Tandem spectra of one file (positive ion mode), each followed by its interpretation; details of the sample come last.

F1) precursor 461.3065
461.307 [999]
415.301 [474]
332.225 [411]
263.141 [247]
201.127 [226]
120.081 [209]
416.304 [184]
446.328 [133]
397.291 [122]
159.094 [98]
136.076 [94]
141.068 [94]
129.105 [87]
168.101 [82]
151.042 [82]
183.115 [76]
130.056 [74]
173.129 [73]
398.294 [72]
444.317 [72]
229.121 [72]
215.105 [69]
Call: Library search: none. No formula scored well. Precursor loses CH2O2 to 415.301, CH2O2 + H2O to 397.291. Retention 4.0 min.

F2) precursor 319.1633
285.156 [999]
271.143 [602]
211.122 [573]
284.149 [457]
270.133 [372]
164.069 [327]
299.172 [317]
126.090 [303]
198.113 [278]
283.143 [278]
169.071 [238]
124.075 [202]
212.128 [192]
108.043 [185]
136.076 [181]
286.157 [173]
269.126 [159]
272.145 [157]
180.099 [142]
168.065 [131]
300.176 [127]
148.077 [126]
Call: Best ion formula, uncertain: C17H23N2O4+. A better scan would help confirm this. Confidence 0.80. Retention 4.9 min.
Annotated peaks: m/z 108.043 C6H6NO+ | m/z 124.075 C7H10NO+ loss of C10H13NO3 | m/z 126.090 C7H12NO+ loss of C10H11NO3 | m/z 136.076 C8H10NO+ loss of C9H13NO3 | m/z 148.077 C9H10NO+ loss of C8H13NO3 | m/z 164.069 C9H10NO2+ loss of C8H13NO2 | m/z 168.065 C8H10NO3+ loss of C9H13NO | m/z 198.113 C10H16NO3+ loss of C7H7NO | m/z 211.122 C14H15N2+ loss of C3H8O4 | m/z 269.126 C16H17N2O2+ loss of CH6O2 | m/z 271.143 C16H19N2O2+ loss of CH4O2 | m/z 283.143 C17H19N2O2+ loss of 2 H2O

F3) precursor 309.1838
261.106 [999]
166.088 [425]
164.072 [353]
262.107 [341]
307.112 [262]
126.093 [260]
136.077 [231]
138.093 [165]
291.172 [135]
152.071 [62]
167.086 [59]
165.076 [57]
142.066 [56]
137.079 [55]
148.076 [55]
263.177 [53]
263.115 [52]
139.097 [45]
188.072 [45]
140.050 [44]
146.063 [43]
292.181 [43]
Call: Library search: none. No formula scored well. Precursor loses H2O to 291.172. Fragments with one fitting formula: 126.093 C7H12NO+. Retention 4.2 min.

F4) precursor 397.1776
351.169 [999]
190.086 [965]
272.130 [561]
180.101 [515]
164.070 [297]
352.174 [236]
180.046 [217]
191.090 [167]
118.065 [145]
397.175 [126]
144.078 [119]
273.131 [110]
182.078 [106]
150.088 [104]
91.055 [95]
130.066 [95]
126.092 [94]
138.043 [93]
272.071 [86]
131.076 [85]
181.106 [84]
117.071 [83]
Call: Likely Benazeprilat, O=C(O)CN1C(=O)C(NC(CCc2ccccc2)C(=O)O)CCc2ccccc21 or a close isomer (C22H24N2O5, [M+H]+). Confidence 0.80. Retention 4.7 min.
Ranked candidates for C22H24N2O5 [M+H]+: 80% Benazeprilat, O=C(O)CN1C(=O)C(NC(CCc2ccccc2)C(=O)O)CCc2ccccc21 | 6% CC1(NC(CCc2ccccc2)C(=O)O)Cc2ccccc2N(CC(=O)O)C1=O | 4% CC(C(=O)O)N1C(=O)C(NC(CCc2ccccc2)C(=O)O)Cc2ccccc21 | 10% something else
Annotated peaks: m/z 91.055 C7H7+ | m/z 117.071 C9H9+ | m/z 118.065 C8H8N+ | m/z 126.092 C7H12NO+ | m/z 130.066 C9H8N+ | m/z 164.070 C9H10NO2+ | m/z 180.101 C10H14NO2+ | m/z 190.086 C11H12NO2+ | m/z 272.130 C16H18NO3+ loss of C6H7NO2 | m/z 351.169 C21H23N2O3+ loss of CH2O2 | m/z 397.175 precursor

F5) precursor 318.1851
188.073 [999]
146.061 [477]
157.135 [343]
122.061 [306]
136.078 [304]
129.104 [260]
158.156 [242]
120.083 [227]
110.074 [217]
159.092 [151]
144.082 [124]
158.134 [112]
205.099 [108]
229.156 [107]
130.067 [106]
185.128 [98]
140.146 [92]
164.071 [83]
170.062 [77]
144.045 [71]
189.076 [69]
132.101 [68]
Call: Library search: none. Candidate ion formulas, none certain: C14H28N3O3S+, score 0.12. Fragments with one fitting formula: 158.156 C9H20NO+, 157.135 C8H17N2O+, 129.104 C6H13N2O+. Retention 3.5 min.

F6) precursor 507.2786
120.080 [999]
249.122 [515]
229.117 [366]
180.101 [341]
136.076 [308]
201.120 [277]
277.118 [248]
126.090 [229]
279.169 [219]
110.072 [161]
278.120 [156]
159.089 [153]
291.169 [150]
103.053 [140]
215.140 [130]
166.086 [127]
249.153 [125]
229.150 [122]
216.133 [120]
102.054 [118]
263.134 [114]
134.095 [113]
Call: C25H39N4O7+; most likely C25H38N4O7 as [M+H]+. No structure assigned. A better scan would help confirm this. Confidence 0.92. Retention 4.5 min.
Ranked candidates for C25H38N4O7 [M+H]+: 6% CCC(C)C(NC(=O)C(Cc1ccccc1)NC(=O)C(CCC(=O)O)NC(=O)C(N)C(C)C)C(=O)O (in silico) | 5% CC(C)CC(NC(=O)C(Cc1ccccc1)NC(=O)C(CCC(=O)O)NC(=O)C(N)C(C)C)C(=O)O (in silico) | 3% CC(C)CC(NC(=O)C(NC(=O)C(N)CCC(=O)O)C(C)C)C(=O)NC(Cc1ccccc1)C(=O)O | 86% something else
Annotated peaks: m/z 102.054 C4H8NO2+ | m/z 103.053 C8H7+ | m/z 110.072 C5H8N3+ | m/z 134.095 C9H12N+ | m/z 136.076 C8H10NO+ | m/z 166.086 C9H12NO2+ | m/z 180.101 C10H14NO2+ | m/z 215.140 C10H19N2O3+ | m/z 216.133 C9H18N3O3+ | m/z 249.153 C9H21N4O4+ | m/z 263.134 C9H19N4O5+ | m/z 277.118 C14H17N2O4+ | m/z 278.120 C18H16NO2+

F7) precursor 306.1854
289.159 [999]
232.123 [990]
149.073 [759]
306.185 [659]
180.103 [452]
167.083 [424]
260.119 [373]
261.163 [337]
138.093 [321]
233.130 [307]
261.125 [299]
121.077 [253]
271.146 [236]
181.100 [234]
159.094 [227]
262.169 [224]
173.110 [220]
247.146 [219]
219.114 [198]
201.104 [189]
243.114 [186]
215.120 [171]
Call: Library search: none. Candidate ion formulas, none certain: C13H28N3O3S+, score 0.86. The first would be C13H27N3O3S as [M+H]+. Under C13H28N3O3S+: fragment formulas: 289.159 C13H25N2O3S+, 271.146 C13H23N2O2S+, 261.163 C12H25N2O2S+, 261.125 C11H21N2O3S+, 247.146 C11H23N2O2S+, 243.114 C11H19N2O2S+, 233.130 C10H21N2O2S+, 219.114 C9H19N2O2S+, 215.120 C10H19N2OS+, 201.104 C9H17N2OS+, 181.100 C6H17N2O2S+, 180.103 C10H14NO2+, 173.110 C8H17N2S+, 159.094 C7H15N2S+, 138.093 C8H12NO+, 121.077 C7H9N2+. Precursor loses NH3 to 289.159, CH3NO to 261.163, C3H9NO2 to 215.120. Retention 3.8 min.

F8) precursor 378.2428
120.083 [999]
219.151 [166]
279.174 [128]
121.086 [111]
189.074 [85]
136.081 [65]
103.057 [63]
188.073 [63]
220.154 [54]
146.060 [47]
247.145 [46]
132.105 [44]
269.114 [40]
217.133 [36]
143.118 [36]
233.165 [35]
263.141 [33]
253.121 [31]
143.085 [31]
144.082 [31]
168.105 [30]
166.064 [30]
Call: C20H32N3O4+; most likely C20H31N3O4 as [M+H]+. No structure assigned. A better scan would help confirm this. Confidence 0.72. Retention 4.1 min.
Ranked candidates for C20H31N3O4 [M+H]+: 17% Phe-Val-Ile, CCC(C)C(NC(=O)C(NC(=O)C(N)Cc1ccccc1)C(C)C)C(=O)O | 7% Phe-Val-Leu, CC(C)CC(NC(=O)C(NC(=O)C(N)Cc1ccccc1)C(C)C)C(=O)O | 6% Val-Phe-Ile, CCC(C)C(NC(=O)C(Cc1ccccc1)NC(=O)C(N)C(C)C)C(=O)O | 5% Leu-Phe-Val, CC(C)CC(N)C(=O)NC(Cc1ccccc1)C(=O)NC(C(=O)O)C(C)C | 4% Val-Phe-Leu, CC(C)CC(NC(=O)C(Cc1ccccc1)NC(=O)C(N)C(C)C)C(=O)O | 61% something else
Annotated peaks: m/z 146.060 C9H8NO+ | m/z 219.151 C13H19N2O+ loss of C7H13NO3 | m/z 247.145 C14H19N2O2+ loss of C6H13NO2

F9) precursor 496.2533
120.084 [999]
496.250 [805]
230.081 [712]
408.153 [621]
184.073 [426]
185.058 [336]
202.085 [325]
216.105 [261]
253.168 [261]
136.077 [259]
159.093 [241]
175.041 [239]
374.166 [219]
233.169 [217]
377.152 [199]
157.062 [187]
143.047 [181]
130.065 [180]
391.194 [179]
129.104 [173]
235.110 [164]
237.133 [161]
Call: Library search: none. No formula scored well. Fragments with one fitting formula: 129.104 C6H13N2O+. Retention 3.8 min.

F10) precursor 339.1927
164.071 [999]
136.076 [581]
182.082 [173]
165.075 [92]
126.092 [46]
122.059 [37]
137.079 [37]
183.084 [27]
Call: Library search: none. Candidate ion formulas, none certain: C17H27N2O5+, score 0.21. Retention 4.5 min.

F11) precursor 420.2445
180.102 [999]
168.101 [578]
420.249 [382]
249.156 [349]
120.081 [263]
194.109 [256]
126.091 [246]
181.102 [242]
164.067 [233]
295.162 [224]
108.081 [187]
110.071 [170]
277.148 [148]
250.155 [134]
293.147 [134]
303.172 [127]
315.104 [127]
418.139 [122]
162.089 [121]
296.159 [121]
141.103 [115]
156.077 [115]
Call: Best ion formula, uncertain: C22H34N3O5+. A better scan would help confirm this. Confidence 0.69. Retention 4.7 min.
Annotated peaks: m/z 108.081 C7H10N+ | m/z 110.071 C5H8N3+ | m/z 126.091 C7H12NO+ | m/z 141.103 C7H13N2O+ | m/z 156.077 C6H10N3O2+ | m/z 164.067 C4H10N3O4+ | m/z 168.101 C9H14NO2+ | m/z 180.102 C10H14NO2+ | m/z 250.155 C13H20N3O2+ loss of C9H14O3 | m/z 293.147 C15H21N2O4+ loss of C7H13NO | m/z 295.162 C15H23N2O4+ loss of C7H11NO | m/z 296.159 C14H22N3O4+ loss of C8H12O | m/z 303.172 C17H23N2O3+ loss of C5H11NO2 | m/z 420.249 precursor

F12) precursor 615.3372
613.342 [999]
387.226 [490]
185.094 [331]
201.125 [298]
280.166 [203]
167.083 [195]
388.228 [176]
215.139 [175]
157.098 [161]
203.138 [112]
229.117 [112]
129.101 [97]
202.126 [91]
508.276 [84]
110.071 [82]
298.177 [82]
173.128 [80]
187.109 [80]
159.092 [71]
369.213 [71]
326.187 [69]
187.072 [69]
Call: C27H47N6O10+; most likely C27H46N6O10 as [M+H]+. No structure assigned. Confidence 0.94. Retention 4.1 min.
Annotated peaks: m/z 110.071 C5H8N3+ | m/z 157.098 C7H13N2O2+ | m/z 159.092 C10H11N2+ | m/z 167.083 C8H11N2O2+ | m/z 173.128 C8H17N2O2+ | m/z 185.094 C8H13N2O3+ | m/z 187.109 C8H15N2O3+ | m/z 201.125 C9H17N2O3+ | m/z 203.138 C9H19N2O3+ | m/z 215.139 C10H19N2O3+ | m/z 280.166 C14H22N3O3+ | m/z 508.276 C24H38N5O7+ loss of C3H9NO3

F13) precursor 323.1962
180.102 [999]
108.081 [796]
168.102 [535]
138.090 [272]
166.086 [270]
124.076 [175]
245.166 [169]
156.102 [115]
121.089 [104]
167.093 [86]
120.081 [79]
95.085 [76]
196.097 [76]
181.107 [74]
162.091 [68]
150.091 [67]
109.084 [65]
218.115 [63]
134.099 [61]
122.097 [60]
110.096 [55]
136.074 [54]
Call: Best ion formula, uncertain: C17H27N2O4+. Confidence 0.64. Retention 4.7 min.
Annotated peaks: m/z 95.085 C7H11+ | m/z 108.081 C7H10N+ | m/z 110.096 C7H12N+ | m/z 122.097 C8H12N+ | m/z 124.076 C7H10NO+ loss of C10H17NO3 | m/z 136.074 C8H10NO+ loss of C9H17NO3 | m/z 138.090 C8H12NO+ loss of C9H15NO3 | m/z 150.091 C9H12NO+ loss of C8H15NO3 | m/z 156.102 C8H14NO2+ loss of C9H13NO2 | m/z 162.091 C10H12NO+ loss of C7H15NO3 | m/z 166.086 C9H12NO2+ loss of C8H15NO2 | m/z 168.102 C9H14NO2+ loss of C8H13NO2 | m/z 180.102 C10H14NO2+ loss of C7H13NO2 | m/z 196.097 C10H14NO3+ loss of C7H13NO | m/z 218.115 C13H16NO2+ loss of C4H11NO2 | m/z 245.166 C15H21N2O+ loss of C2H6O3

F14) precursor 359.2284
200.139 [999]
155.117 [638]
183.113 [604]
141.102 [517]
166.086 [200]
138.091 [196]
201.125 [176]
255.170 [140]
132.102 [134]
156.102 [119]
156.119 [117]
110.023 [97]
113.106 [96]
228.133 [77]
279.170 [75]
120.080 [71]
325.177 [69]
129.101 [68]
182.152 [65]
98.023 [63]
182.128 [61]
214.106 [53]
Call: Tentatively Asn-Ile-Leu, CCC(C)C(NC(=O)C(N)CC(N)=O)C(=O)NC(CC(C)C)C(=O)O or a related isomer (C16H30N4O5, [M+H]+). Confidence 0.52. Retention 3.3 min.
Annotated peaks: m/z 98.023 C4H4NO2+ | m/z 110.023 C5H4NO2+ | m/z 113.106 C6H13N2+ | m/z 129.101 C6H13N2O+ | m/z 132.102 C6H14NO2+ | m/z 138.091 C8H12NO+ | m/z 141.102 C7H13N2O+ | m/z 155.117 C8H15N2O+ | m/z 156.102 C8H14NO2+ | m/z 166.086 C9H12NO2+ loss of C7H19N3O3 | m/z 182.128 C9H16N3O+ loss of C7H15NO4 | m/z 183.113 C9H15N2O2+ loss of C7H16N2O3 | m/z 200.139 C9H18N3O2+ loss of C7H13NO3 | m/z 201.125 C9H17N2O3+ loss of C7H14N2O2 | m/z 214.106 C10H16NO4+ loss of C6H15N3O | m/z 228.133 C10H18N3O3+ loss of C6H13NO2 | m/z 255.170 C13H23N2O3+ loss of C3H8N2O2 | m/z 279.170 C15H23N2O3+ loss of CH8N2O2

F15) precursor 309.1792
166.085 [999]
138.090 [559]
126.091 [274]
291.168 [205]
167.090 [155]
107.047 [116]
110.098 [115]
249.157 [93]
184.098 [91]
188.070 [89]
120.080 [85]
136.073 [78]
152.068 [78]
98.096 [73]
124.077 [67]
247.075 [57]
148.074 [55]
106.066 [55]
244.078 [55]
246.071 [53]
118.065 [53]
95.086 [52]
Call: Best ion formula, uncertain: C16H25N2O4+. A better scan would help confirm this. Confidence 0.81. Retention 4.5 min.
Annotated peaks: m/z 95.086 C7H11+ | m/z 98.096 C6H12N+ | m/z 106.066 C7H8N+ | m/z 107.047 C7H7O+ | m/z 110.098 C7H12N+ loss of C9H13NO4 | m/z 118.065 C8H8N+ loss of C8H17NO4 | m/z 124.077 C7H10NO+ loss of C9H15NO3 | m/z 126.091 C7H12NO+ loss of C9H13NO3 | m/z 138.090 C8H12NO+ loss of C8H13NO3 | m/z 166.085 C9H12NO2+ loss of C7H13NO2 | m/z 184.098 C9H14NO3+ loss of C7H11NO | m/z 249.157 C14H21N2O2+ loss of C2H4O2 | m/z 291.168 C16H23N2O3+ loss of H2O

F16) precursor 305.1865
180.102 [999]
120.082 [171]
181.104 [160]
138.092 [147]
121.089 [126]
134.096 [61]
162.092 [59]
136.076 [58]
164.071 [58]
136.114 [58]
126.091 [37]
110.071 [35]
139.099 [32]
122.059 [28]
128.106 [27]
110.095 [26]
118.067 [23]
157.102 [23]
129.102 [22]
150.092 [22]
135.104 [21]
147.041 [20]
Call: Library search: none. Candidate ion formulas, none certain: C17H25N2O3+, score 0.49. Fragments with one fitting formula: 136.114 C9H14N+. Retention 4.1 min.

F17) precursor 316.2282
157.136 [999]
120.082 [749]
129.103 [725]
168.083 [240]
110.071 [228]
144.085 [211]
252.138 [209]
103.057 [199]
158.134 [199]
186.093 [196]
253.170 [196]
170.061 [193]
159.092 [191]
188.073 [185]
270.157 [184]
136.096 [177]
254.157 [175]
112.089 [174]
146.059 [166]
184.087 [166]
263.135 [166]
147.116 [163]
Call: Composition C20H30NO2+; not identified further. A better scan would help confirm this. Much of the strong signal is not assigned to this ion. Retention 3.5 min.

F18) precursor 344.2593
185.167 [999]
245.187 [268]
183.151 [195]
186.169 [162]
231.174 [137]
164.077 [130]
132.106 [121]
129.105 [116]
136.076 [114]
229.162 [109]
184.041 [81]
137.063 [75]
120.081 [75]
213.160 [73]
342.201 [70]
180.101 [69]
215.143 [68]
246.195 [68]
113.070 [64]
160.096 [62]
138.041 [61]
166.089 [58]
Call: Best ion formula, uncertain: C22H34NO2+. A better scan would help confirm this. Much of the strong signal is not assigned to this ion. Retention 3.7 min.

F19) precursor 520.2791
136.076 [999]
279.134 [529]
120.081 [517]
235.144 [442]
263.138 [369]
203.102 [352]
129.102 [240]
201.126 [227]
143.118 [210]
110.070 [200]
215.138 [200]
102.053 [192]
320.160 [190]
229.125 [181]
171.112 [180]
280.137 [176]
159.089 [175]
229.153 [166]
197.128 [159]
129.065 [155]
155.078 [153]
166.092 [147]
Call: Best ion formula, uncertain: C25H38N5O7+. A better scan would help confirm this. Confidence 0.69. Retention 3.4 min.
Annotated peaks: m/z 110.070 C5H8N3+ | m/z 129.102 C6H13N2O+ | m/z 136.076 C8H10NO+ | m/z 143.118 C7H15N2O+ | m/z 171.112 C8H15N2O2+ | m/z 197.128 C10H17N2O2+ | m/z 203.102 C8H15N2O4+ | m/z 215.138 C10H19N2O3+ | m/z 229.125 C15H17O2+ | m/z 229.153 C11H21N2O3+ | m/z 235.144 C13H19N2O2+ | m/z 279.134 C14H19N2O4+

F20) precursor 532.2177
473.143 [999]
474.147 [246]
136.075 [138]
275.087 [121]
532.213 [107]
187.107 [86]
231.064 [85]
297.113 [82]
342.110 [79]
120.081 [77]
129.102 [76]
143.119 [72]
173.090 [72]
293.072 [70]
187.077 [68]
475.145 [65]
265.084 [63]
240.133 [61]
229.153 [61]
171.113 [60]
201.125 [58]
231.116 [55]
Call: Best ion formula, uncertain: C22H34N3O12+. Another ion of the same compound would help confirm this. Confidence 0.59. Retention 3.4 min.
Annotated peaks: m/z 129.102 C6H13N2O+ | m/z 136.075 C8H10NO+ | m/z 143.119 C7H15N2O+ | m/z 171.113 C8H15N2O2+ | m/z 173.090 C7H13N2O3+ | m/z 187.077 C12H11O2+ | m/z 187.107 C8H15N2O3+ | m/z 201.125 C9H17N2O3+ | m/z 229.153 C11H21N2O3+ | m/z 231.064 C13H11O4+ | m/z 231.116 C18H15+ | m/z 240.133 C11H18N3O3+ | m/z 293.072 C7H17O12+ | m/z 473.143 C19H25N2O12+ loss of C3H9N | m/z 532.213 precursor

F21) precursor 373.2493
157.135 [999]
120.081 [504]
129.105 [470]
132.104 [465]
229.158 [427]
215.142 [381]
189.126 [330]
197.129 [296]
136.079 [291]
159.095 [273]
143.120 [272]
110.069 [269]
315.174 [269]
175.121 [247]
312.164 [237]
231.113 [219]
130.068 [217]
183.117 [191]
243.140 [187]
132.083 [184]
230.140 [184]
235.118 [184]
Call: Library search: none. No formula scored well. Fragments with one fitting formula: 143.120 C7H15N2O+, 132.104 C6H14NO2+. Retention 3.8 min.

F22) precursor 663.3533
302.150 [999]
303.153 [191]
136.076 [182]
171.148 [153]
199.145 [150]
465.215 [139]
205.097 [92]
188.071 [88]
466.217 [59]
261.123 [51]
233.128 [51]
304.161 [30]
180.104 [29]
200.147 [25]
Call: Likely Tynorphin, CC(C)C(N)C(=O)NC(C(=O)NC(Cc1ccc(O)cc1)C(=O)N1CCCC1C(=O)NC(Cc1c[nH]c2ccccc12)C(=O)O)C(C)C or a close isomer (C35H46N6O7, [M+H]+). Confidence 0.75. Retention 4.7 min.
Ranked candidates for C35H46N6O7 [M+H]+: 75% Tynorphin, CC(C)C(N)C(=O)NC(C(=O)NC(Cc1ccc(O)cc1)C(=O)N1CCCC1C(=O)NC(Cc1c[nH]c2ccccc12)C(=O)O)C(C)C | 25% something else
Annotated peaks: m/z 136.076 C8H10NO+ | m/z 171.148 C9H19N2O+ | m/z 188.071 C11H10NO2+ | m/z 199.145 C10H19N2O2+ | m/z 205.097 C11H13N2O2+ | m/z 233.128 C13H17N2O2+ | m/z 302.150 C16H20N3O3+ | m/z 465.215 C25H29N4O5+ loss of C10H18N2O2

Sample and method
Organism: Homo sapiens
Acquired on: maXis
Study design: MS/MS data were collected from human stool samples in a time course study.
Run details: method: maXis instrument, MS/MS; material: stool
Dataset: Human Stool Study from Human Stool
Keywords: Human, Time Course, Stool
Repository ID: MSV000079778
